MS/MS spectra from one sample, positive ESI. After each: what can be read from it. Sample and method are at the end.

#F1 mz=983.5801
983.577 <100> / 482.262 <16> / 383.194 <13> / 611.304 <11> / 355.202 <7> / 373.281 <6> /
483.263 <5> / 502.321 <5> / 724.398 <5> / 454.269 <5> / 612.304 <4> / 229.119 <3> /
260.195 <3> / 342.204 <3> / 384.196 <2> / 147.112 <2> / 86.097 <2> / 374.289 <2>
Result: Ion formula probably C48H80N8NaO12+. Another ion of the same compound would help confirm this. Estimated probability 0.57. Observed at 4.1 min.
Fragment ions: 86.097 C5H12N+; 147.112 C6H15N2O2+; 983.577 C48H80N8NaO12+ (precursor)

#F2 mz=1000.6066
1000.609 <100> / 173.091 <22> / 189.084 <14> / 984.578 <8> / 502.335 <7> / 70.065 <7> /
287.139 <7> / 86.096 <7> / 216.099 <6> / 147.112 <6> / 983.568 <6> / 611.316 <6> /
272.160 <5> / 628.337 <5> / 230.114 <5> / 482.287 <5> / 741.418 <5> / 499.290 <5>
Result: By mass alone: 147.112 C6H15N2O2+, 86.096 C5H12N+, 70.065 C4H8N+. Observed at 3.6 min.

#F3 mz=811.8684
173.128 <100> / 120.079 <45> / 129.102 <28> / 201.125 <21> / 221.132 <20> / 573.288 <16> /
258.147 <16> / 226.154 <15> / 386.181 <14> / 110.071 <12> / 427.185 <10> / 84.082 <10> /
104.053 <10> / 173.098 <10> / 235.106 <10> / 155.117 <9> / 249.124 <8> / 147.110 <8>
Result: By mass alone: 129.102 C6H13N2O+, 110.071 C5H8N3+. Observed at 4.4 min.

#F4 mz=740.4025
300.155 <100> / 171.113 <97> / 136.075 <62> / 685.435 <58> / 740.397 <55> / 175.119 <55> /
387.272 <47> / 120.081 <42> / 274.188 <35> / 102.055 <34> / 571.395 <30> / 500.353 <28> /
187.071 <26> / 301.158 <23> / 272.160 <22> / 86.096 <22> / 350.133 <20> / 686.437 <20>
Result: By mass alone: 120.081 C8H10N+, 102.055 C4H8NO2+, 86.096 C5H12N+. Observed at 3.7 min.

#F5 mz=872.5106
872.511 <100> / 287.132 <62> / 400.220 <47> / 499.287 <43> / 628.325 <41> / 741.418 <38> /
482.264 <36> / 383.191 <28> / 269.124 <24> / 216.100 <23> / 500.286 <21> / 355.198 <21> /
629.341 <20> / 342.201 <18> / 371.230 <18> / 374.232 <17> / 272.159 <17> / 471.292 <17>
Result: Unknown. Observed at 4.0 min.

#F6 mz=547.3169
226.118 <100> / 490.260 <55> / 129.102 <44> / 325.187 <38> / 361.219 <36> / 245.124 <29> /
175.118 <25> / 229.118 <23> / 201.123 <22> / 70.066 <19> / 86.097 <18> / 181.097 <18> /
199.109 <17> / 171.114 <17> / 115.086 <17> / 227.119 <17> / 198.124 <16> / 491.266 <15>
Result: By mass alone: 115.086 C5H11N2O+, 86.097 C5H12N+, 70.066 C4H8N+. Observed at 3.2 min.

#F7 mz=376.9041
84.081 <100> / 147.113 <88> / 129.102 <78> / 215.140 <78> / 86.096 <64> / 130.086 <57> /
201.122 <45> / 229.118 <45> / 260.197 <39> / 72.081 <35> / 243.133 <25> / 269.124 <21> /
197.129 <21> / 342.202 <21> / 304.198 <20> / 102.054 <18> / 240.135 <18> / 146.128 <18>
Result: By mass alone: 146.128 C6H16N3O+, 130.086 C6H12NO2+, 129.102 C6H13N2O+, 102.054 C4H8NO2+, 86.096 C5H12N+, 84.081 C5H10N+, 72.081 C4H10N+. Observed at 3.3 min.

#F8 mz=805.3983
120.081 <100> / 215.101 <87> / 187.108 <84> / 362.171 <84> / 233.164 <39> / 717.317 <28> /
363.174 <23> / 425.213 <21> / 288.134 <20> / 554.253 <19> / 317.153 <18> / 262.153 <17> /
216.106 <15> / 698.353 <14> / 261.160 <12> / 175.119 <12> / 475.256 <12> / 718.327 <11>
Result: By mass alone: 120.081 C8H10N+. Observed at 4.2 min.

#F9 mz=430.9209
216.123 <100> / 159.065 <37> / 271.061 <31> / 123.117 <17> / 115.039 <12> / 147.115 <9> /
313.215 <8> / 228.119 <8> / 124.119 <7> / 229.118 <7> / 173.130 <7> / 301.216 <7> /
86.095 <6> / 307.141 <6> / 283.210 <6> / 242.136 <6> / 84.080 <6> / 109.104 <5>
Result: By mass alone: 123.117 C9H15+, 115.039 C5H7O3+. Observed at 3.4 min.

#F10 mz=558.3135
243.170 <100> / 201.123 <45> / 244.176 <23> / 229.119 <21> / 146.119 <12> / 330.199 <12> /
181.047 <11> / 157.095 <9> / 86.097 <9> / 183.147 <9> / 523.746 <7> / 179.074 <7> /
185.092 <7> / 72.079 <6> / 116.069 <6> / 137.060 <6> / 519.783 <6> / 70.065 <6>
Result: Ion formula probably C25H44N5O9+. Estimated probability 0.56. Observed at 3.6 min.
Candidates for C25H43N5O9 [M+H]+, with the chance of each: 0.06 CCC(C)C(NC(=O)C1CCCN1C(=O)C(N)CCCCNC(=O)CCC(=O)O)C(=O)NC(C(=O)O)C(C)O (in silico); 0.05 CCC(C)C(NC(=O)C(CC(=O)O)NC(=O)C(CC(C)C)NC(=O)C1CCCN1C(=O)C(N)C(C)O)C(=O)O; 0.89 other
Fragment ions: 70.065 C4H8N+; 137.060 C8H9O2+; 181.047 C7H7N3O3+•; 185.092 C8H13N2O3+; 201.123 C9H17N2O3+; 229.119 C10H17N2O4+; 243.170 C12H23N2O3+; 330.199 C10H28N5O7+

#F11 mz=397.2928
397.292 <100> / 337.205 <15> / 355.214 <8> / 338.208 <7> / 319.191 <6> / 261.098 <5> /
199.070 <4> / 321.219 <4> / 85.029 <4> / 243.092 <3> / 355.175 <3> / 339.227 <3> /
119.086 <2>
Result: Composition C21H42NaO5+; not identified further. Another ion of the same compound would help confirm this. Observed at 6.7 min.

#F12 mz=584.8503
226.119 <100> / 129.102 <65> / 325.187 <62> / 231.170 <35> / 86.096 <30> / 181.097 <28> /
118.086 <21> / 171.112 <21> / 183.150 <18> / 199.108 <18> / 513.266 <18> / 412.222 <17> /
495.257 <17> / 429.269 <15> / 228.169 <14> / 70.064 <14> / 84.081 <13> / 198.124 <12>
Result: By mass alone: 129.102 C6H13N2O+, 118.086 C5H12NO2+, 86.096 C5H12N+, 84.081 C5H10N+, 70.064 C4H8N+. Observed at 3.3 min.

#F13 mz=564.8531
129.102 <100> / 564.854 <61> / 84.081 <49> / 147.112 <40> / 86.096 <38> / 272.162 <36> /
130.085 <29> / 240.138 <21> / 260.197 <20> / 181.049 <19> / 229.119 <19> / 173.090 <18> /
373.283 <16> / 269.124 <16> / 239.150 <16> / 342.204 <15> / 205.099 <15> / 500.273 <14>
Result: By mass alone: 147.112 C6H15N2O2+, 86.096 C5H12N+, 84.081 C5H10N+. Observed at 3.4 min.

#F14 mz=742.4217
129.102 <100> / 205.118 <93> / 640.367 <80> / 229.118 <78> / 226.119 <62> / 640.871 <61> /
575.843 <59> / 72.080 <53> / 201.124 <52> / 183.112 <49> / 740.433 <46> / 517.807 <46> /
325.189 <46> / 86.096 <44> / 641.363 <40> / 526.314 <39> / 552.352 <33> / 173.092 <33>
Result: By mass alone: 173.092 C7H13N2O3+, 129.102 C6H13N2O+, 86.096 C5H12N+, 72.080 C4H10N+. Observed at 3.4 min.

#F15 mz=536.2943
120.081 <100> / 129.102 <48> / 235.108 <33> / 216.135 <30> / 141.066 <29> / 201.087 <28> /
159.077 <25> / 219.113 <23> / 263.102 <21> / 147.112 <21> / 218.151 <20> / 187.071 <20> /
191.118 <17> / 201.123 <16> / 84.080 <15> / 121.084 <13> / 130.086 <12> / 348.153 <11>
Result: By mass alone: 147.112 C6H15N2O2+, 141.066 C6H9N2O2+, 130.086 C6H12NO2+, 120.081 C8H10N+, 84.080 C5H10N+. Observed at 4.0 min.

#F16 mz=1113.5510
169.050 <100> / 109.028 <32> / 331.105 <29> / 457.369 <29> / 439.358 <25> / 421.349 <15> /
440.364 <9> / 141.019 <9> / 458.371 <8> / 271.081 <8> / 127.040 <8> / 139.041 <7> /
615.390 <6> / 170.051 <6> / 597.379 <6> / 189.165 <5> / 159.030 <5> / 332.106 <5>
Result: Ion formula probably C53H86NaO23+. Another ion of the same compound would help confirm this. Estimated probability 0.83. Observed at 5.3 min.
Fragment ions: 109.028 C6H5O2+; 169.050 C8H9O4+; 271.081 C12H15O7+; 439.358 C30H47O2+; 457.369 C30H49O3+; 615.390 C36H55O8+

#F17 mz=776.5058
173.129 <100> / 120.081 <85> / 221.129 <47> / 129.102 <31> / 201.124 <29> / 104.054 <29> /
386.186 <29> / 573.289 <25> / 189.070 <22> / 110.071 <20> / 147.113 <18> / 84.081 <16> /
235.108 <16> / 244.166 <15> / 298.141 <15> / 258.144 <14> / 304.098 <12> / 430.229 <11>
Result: By mass alone: 120.081 C8H10N+, 84.081 C5H10N+. Observed at 4.2 min.

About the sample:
Organism: Acinonyx jubatus
MS platform: maXis
Treatment: beef-only diet
Extract: 50% methanol
Method: C18 UHPLC, maXis Q-TOF, positive mode
Material: feces
Study: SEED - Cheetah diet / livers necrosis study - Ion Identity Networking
